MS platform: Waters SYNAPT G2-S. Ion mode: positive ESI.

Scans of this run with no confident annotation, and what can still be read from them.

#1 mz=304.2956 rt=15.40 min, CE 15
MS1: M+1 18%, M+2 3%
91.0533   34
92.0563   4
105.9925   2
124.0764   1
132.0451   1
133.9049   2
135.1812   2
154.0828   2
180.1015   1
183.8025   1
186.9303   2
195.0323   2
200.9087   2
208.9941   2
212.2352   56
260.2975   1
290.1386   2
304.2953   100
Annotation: [M]+ of C21H38N; a weak lead is Benzododecinium, CCCCCCCCCCCC[N+](C)(C)Cc1ccccc1 or something close to it. Likely class: Benzene and substituted derivatives. This scan alone may not settle the call. (p = 0.58).
Structure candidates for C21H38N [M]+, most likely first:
  58% Benzododecinium, CCCCCCCCCCCC[N+](C)(C)Cc1ccccc1
  42% not listed
Peak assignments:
  91.0533 = C7H7+
  212.2352 = C14H30N+ (C7H8 lost)
  304.2953 = precursor

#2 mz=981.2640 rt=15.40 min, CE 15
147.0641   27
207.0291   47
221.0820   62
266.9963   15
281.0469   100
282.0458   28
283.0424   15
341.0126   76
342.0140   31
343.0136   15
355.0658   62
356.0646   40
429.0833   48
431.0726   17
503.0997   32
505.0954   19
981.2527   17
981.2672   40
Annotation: Reads as siloxane background ion. This scan alone may not settle the call. (p = 0.91)

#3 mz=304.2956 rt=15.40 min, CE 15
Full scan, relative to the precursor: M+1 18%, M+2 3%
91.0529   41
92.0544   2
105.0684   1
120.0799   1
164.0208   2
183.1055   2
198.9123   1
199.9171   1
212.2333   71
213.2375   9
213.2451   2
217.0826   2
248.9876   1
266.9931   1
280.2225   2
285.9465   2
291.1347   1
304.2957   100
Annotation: The ion is C21H38N+. This scan alone may not settle the call.

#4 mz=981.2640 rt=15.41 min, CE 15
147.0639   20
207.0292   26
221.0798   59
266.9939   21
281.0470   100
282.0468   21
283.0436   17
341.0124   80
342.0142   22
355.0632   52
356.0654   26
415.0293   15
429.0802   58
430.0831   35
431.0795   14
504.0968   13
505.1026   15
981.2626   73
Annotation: Reads as siloxane background ion. This scan alone may not settle the call. (p = 0.89)

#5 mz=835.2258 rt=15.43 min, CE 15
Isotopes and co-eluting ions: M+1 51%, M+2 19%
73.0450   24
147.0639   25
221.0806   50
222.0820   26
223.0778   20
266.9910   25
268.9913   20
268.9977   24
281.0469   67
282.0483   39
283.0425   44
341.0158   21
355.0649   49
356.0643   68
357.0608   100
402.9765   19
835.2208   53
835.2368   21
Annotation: Reads as siloxane background ion. This scan alone may not settle the call. (p = 0.93)

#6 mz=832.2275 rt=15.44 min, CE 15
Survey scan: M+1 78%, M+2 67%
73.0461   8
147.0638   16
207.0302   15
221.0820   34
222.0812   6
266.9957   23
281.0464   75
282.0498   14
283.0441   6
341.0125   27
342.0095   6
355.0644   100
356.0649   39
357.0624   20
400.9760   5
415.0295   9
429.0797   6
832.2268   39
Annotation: Reads as siloxane background ion. (p = 0.95)

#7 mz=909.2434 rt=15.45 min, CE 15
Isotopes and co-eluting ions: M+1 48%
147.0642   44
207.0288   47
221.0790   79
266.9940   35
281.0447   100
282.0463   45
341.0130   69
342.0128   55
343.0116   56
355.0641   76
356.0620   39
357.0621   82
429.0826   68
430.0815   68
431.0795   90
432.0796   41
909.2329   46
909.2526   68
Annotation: Reads as siloxane background ion. This scan alone may not settle the call. (p = 0.93)

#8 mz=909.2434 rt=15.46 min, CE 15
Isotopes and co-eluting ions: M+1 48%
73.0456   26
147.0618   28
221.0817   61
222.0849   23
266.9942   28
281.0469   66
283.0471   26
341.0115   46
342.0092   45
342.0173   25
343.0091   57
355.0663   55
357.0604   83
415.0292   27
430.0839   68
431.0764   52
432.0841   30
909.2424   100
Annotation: Reads as siloxane background ion. This scan alone may not settle the call. (p = 0.93)

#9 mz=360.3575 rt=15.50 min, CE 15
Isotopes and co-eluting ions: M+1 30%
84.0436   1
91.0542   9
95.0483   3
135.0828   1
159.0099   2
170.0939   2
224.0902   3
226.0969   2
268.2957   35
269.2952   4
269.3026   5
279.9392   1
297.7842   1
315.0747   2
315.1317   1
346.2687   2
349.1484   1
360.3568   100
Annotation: Likely Cetalkonium, CCCCCCCCCCCCCCCC[N+](C)(C)Cc1ccccc1 or a close isomer (C25H46N, [M]+). This scan alone may not settle the call. (p = 0.77).
Structure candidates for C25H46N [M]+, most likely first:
  77% Cetalkonium, CCCCCCCCCCCCCCCC[N+](C)(C)Cc1ccccc1
  23% not listed
Peak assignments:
  91.0542 = C7H7+
  268.2957 = C18H38N+ (C7H8 lost)
  360.3568 = precursor

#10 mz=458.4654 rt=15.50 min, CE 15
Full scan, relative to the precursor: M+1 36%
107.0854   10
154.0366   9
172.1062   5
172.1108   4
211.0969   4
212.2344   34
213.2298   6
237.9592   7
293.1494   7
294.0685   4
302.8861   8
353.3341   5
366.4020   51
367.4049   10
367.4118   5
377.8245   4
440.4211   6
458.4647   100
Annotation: Best ion formula, uncertain: C32H60N+. This scan alone may not settle the call.

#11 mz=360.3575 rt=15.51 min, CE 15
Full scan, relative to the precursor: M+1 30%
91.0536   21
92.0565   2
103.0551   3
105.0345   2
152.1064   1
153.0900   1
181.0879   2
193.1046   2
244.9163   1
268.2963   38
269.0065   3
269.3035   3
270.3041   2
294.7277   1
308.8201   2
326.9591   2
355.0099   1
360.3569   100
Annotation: Likely Cetalkonium, CCCCCCCCCCCCCCCC[N+](C)(C)Cc1ccccc1 or a close isomer (C25H46N, [M]+). Likely class: Benzene and substituted derivatives. (p = 0.76).
Structure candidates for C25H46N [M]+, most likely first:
  76% Cetalkonium, CCCCCCCCCCCCCCCC[N+](C)(C)Cc1ccccc1
  24% not listed
Peak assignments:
  91.0536 = C7H7+
  103.0551 = C8H7+
  268.2963 = C18H38N+ (C7H8 lost)
  360.3569 = precursor

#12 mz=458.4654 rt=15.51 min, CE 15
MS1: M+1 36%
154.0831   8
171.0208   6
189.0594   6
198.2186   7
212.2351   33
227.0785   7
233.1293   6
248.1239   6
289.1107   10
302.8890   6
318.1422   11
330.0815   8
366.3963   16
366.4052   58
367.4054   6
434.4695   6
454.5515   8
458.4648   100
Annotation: Best ion formula, uncertain: C32H60N+. This scan alone may not settle the call.

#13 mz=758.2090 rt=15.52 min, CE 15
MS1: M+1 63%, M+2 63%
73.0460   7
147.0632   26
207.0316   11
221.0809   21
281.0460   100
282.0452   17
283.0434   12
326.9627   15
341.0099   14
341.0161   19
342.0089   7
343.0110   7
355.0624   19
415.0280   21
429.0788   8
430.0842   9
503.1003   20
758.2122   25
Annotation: Reads as siloxane background ion. (p = 0.95)

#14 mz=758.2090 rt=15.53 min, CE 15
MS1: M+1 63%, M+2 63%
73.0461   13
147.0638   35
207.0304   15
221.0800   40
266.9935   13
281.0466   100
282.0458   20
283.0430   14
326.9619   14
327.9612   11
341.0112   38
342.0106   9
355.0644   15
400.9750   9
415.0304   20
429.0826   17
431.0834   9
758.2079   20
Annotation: Reads as siloxane background ion. (p = 0.95)

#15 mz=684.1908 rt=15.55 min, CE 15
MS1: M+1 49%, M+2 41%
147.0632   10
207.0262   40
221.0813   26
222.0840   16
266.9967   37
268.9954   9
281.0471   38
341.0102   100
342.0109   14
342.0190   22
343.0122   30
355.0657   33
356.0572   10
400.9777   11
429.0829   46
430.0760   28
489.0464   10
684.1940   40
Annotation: Reads as siloxane background ion. This scan alone may not settle the call. (p = 0.93)
